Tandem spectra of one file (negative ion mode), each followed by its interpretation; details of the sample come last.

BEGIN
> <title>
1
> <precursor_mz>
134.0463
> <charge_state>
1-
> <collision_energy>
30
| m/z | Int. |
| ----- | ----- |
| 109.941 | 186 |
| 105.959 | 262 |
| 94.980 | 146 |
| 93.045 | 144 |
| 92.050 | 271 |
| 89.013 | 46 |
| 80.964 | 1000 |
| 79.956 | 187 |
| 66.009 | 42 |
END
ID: Reads as inorganic or metal-containing ion. (p = 0.80). Observed at 115 s.

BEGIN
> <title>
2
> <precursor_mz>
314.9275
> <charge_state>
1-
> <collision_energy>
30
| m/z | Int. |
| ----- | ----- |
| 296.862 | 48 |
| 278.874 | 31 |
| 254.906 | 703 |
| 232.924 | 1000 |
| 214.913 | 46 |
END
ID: Reads as inorganic or metal-containing ion. (p = 0.80). Observed at 113 s.

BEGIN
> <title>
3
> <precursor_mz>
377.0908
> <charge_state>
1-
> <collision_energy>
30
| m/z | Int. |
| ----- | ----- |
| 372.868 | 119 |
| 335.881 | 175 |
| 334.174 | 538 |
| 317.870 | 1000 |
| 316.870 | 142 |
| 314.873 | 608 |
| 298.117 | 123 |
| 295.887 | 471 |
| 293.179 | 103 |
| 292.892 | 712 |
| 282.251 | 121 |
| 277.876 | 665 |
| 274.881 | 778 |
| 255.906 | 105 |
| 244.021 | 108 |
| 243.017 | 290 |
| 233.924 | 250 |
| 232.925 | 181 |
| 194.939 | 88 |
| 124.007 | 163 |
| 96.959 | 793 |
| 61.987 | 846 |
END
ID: Not annotated. Observed at 117 s.

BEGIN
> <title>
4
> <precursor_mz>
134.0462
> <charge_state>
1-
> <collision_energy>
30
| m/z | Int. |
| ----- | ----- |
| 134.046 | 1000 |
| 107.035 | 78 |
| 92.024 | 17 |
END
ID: Reads as inorganic or metal-containing ion. A better scan would help confirm this. (p = 0.78). Observed at 118 s.

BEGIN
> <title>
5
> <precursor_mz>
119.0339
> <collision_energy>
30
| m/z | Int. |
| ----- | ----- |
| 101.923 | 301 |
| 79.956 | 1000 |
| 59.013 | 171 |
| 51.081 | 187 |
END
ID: Composition C4H7O4-; not identified further. This ion alone may not settle the call. Observed at 117 s.

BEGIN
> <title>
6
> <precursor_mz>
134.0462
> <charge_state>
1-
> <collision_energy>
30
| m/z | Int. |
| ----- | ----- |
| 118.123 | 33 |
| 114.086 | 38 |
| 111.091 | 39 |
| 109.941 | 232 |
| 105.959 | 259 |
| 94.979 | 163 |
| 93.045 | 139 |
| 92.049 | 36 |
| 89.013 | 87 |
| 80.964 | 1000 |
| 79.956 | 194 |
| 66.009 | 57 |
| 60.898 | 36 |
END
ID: Reads as inorganic or metal-containing ion. (p = 0.80). Observed at 118 s.

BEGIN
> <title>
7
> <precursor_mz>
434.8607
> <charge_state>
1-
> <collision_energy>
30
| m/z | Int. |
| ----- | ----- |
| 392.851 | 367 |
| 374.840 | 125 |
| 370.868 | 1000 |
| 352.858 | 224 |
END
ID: Reads as inorganic or metal-containing ion. (p = 0.80). Observed at 118 s.

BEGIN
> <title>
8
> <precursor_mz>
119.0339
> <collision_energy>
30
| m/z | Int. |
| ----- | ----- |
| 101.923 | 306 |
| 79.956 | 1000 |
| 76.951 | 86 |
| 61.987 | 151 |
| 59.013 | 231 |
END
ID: Tentative composition C4H7O4-. This ion alone may not settle the call. Observed at 113 s.

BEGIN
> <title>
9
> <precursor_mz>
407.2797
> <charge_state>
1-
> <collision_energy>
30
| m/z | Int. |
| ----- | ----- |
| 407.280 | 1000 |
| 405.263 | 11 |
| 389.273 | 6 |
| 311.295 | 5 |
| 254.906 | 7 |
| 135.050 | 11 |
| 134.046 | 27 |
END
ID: Composition C24H39O5-; not identified further. Observed at 117 s.

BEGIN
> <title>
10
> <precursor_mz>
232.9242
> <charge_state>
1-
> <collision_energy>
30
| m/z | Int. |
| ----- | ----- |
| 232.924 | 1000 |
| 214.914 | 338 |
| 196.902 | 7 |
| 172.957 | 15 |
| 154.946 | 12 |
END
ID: Reads as inorganic or metal-containing ion. (p = 0.80). Observed at 118 s.

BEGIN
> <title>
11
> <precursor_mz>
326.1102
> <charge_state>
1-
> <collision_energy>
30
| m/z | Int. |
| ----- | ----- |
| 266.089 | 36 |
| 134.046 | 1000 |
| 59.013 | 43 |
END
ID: [M+CH3COO]- of C10H13N5O4, probably Adenosine, Nc1ncnc2c1ncn2C1OC(CO)C(O)C1O. Likely class: Purine nucleosides. (p = 0.72). Observed at 114 s.
Peak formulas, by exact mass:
  m/z 59.013 C2H3O2-
  m/z 134.046 C5H4N5- deprotonated adenine
Structure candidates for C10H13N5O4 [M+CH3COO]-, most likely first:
  Adenosine, Nc1ncnc2c1ncn2C1OC(CO)C(O)C1O 72%
  not listed 28%

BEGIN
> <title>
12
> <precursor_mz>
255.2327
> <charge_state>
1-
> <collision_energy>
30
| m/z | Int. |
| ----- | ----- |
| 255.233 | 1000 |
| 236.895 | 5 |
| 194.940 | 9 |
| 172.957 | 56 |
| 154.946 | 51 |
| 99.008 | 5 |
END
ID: Ion C16H31O2-, likely [M-H]- of C16H32O2; structure open. Observed at 114 s.

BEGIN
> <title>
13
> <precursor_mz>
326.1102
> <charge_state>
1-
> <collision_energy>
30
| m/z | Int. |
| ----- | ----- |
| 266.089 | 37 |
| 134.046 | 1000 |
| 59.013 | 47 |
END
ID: [M+CH3COO]- of C10H13N5O4, probably Adenosine, Nc1ncnc2c1ncn2C1OC(CO)C(O)C1O. Likely class: Purine nucleosides. (p = 0.72). Observed at 117 s.
Peak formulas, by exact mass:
  m/z 59.013 C2H3O2-
  m/z 134.046 C5H4N5- deprotonated adenine
Structure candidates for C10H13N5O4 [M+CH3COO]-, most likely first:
  Adenosine, Nc1ncnc2c1ncn2C1OC(CO)C(O)C1O 72%
  not listed 28%

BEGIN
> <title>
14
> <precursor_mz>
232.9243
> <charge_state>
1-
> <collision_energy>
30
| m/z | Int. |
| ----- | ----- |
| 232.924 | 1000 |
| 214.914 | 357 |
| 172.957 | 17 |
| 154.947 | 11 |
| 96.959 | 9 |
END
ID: Reads as inorganic or metal-containing ion. (p = 0.80). Observed at 114 s.

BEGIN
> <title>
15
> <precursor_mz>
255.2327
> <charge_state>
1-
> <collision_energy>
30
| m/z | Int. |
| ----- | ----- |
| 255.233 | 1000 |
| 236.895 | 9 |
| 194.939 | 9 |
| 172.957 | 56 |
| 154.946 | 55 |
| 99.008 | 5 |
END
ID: Ion C16H31O2-, likely [M-H]- of C16H32O2; structure open. Observed at 117 s.

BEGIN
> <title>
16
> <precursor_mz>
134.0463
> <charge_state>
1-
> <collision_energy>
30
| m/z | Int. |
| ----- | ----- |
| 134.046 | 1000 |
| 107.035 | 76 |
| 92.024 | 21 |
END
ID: Reads as inorganic or metal-containing ion. A better scan would help confirm this. (p = 0.78). Observed at 114 s.

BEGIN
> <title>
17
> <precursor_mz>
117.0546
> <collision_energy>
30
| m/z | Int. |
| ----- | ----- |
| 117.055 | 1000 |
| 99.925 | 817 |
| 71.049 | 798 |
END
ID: Composition C5H9O3-; not identified further. The spectrum may be mixed. Observed at 114 s.

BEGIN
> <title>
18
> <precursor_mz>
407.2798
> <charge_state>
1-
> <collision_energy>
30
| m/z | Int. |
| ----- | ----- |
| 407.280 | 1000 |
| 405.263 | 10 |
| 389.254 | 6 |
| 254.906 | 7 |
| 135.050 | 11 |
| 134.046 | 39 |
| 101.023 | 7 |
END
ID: Tentative composition C24H39O5-. Observed at 113 s.

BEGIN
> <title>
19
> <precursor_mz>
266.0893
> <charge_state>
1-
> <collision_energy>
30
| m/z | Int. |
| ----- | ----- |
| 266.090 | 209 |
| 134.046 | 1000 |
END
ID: [M-H]- of C10H13N5O4; probably Adenosine, Nc1ncnc2c1ncn2C1OC(CO)C(O)C1O or a near isomer. (p = 0.70). Observed at 115 s.
Peak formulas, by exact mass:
  m/z 134.046 C5H4N5-
  m/z 266.090 C10H12N5O4- precursor
Structure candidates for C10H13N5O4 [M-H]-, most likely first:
  Adenosine, Nc1ncnc2c1ncn2C1OC(CO)C(O)C1O 48%
  Nc1nncc2c1ncn2C1OC(CO)C(O)C1O 4%
  not listed 48%

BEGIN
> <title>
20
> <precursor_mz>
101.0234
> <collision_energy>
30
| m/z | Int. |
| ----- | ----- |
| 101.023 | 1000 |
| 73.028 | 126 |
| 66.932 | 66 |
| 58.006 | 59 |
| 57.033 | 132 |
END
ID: Tentative composition C4H5O3-. A better scan would help confirm this. (p = 0.90). Observed at 115 s.
Peak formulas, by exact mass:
  m/z 57.033 C3H5O- (loss of CO2)
  m/z 73.028 C3H5O2- (loss of CO)
  m/z 101.023 C4H5O3- precursor

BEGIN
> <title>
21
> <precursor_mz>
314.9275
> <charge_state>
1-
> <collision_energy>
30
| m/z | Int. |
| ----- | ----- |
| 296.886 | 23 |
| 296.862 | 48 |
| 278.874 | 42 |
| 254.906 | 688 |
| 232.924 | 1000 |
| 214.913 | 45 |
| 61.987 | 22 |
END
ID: Reads as inorganic or metal-containing ion. (p = 0.80). Observed at 118 s.

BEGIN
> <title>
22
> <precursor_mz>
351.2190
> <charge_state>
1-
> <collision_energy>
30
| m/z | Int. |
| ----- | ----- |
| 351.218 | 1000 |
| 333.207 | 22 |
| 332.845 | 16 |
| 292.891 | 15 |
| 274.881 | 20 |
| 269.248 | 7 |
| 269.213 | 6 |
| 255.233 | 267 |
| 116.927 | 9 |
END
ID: Tentative composition C20H31O5-. A better scan would help confirm this. Observed at 116 s.

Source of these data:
Species: Mus musculus
Mass spectrometer: Thermo Q Exactive HF-X Orbitrap
Material: Liver
Extract: acetonitrile/methanol/water 4/4/2
Genotype: wild type
Treatment: fed (control)
Method: HILIC negative mode
Dataset: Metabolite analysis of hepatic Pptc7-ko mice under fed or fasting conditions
